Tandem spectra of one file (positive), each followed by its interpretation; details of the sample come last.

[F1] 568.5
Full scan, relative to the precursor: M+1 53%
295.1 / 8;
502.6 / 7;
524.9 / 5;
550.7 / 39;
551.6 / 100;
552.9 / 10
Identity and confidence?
Likely inorganic or metal-containing ion. Confidence 0.65. Eluted at 6276 s. Energy setting: 35.

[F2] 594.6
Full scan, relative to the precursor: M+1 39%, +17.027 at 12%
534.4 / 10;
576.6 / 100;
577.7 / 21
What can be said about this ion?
Likely inorganic or metal-containing ion. A better scan would help confirm this. Confidence 0.78. Eluted at 6290 s. Energy setting: 35.

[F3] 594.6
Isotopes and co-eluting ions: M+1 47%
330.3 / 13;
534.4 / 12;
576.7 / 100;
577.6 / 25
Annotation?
Likely inorganic or metal-containing ion. Confidence 0.65. Eluted at 6292 s. Energy setting: 35.

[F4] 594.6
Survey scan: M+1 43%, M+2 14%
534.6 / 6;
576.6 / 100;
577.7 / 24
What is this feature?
Likely inorganic or metal-containing ion. Confidence 0.65. Eluted at 6295 s. Energy setting: 35.

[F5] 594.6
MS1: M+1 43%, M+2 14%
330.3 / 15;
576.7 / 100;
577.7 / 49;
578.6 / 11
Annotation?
Likely inorganic or metal-containing ion. A better scan would help confirm this. Confidence 0.78. Eluted at 6295 s. Energy setting: 35.

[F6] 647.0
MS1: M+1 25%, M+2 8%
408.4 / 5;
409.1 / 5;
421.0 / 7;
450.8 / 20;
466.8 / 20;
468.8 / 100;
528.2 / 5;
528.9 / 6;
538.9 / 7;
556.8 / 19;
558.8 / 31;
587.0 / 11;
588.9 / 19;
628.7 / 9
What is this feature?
Likely inorganic or metal-containing ion. Confidence 0.65. Eluted at 6310 s. Energy setting: 35.

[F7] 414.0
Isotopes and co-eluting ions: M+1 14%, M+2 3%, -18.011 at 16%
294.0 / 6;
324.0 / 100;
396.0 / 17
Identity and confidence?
Likely inorganic or metal-containing ion. Confidence 0.65. Eluted at 6317 s. Energy setting: 35.

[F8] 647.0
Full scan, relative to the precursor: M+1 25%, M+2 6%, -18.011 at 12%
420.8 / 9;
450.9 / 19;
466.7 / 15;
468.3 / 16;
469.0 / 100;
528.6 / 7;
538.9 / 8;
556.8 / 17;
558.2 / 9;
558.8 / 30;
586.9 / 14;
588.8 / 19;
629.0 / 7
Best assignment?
Likely inorganic or metal-containing ion. Confidence 0.65. Eluted at 6317 s. Energy setting: 35.

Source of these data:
Listed for the study as a whole: food metagenome, blank sample
MS platform: LTQ-FT (Thermo Fisher Scientific)
Run details: organism: food metagenome; food: Honey
Study: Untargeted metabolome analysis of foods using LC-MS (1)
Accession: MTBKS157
